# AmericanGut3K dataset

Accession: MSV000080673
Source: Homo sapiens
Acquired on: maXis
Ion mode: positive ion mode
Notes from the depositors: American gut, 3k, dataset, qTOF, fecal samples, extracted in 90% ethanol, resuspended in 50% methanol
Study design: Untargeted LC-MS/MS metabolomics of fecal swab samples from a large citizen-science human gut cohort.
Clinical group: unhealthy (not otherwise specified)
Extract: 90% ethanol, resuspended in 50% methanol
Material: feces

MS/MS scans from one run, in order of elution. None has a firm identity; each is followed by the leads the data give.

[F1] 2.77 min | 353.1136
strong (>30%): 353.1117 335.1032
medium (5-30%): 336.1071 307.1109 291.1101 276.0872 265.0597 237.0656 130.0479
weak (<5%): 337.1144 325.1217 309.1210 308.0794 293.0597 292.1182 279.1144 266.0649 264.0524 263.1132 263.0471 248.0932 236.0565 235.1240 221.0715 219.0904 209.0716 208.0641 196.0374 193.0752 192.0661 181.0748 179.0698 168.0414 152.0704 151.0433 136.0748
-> C19H17N2O5+; most likely C19H16N2O5 as [M+H]+. No structure assigned.
Annotated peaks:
  136.0748 C8H10NO+
  152.0704 C8H10NO2+
  179.0698 C10H11O3+
  181.0748 C12H9N2+
  192.0661 C10H10NO3+
  193.0752 C13H9N2+
  209.0716 C13H9N2O+
  221.0715 C14H9N2O+
  237.0656 C14H9N2O2+
  265.0597 C15H9N2O3+ (C4H8O2 lost)
  276.0872 C14H14NO5+ (C5H3N lost)
  309.1210 C18H17N2O3+ (CO2 lost)
  335.1032 C19H15N2O4+ (H2O lost)
  353.1117 C19H17N2O5+ (precursor)

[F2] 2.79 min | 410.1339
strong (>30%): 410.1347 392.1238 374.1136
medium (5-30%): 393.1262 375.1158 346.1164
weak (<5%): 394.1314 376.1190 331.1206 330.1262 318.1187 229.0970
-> Ion formula probably C21H20N3O6+.
Annotated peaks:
  346.1164 C20H16N3O3+ (CH2O2 + H2O lost)
  374.1136 C21H16N3O4+ (2 H2O lost)
  392.1238 C21H18N3O5+ (H2O lost)
  410.1347 C21H20N3O6+ (precursor)

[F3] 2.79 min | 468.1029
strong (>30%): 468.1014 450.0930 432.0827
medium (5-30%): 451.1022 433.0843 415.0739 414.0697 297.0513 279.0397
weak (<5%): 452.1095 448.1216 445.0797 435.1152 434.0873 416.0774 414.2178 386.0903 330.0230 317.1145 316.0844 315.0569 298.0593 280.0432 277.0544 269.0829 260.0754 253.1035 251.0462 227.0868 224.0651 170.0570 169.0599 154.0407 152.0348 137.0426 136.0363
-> Precursor loses H2O to 450.0930, 2 H2O to 432.0827, 3 H2O to 414.0697. Tentative formulas, best first: C22H18N3O9+ 0.48. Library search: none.
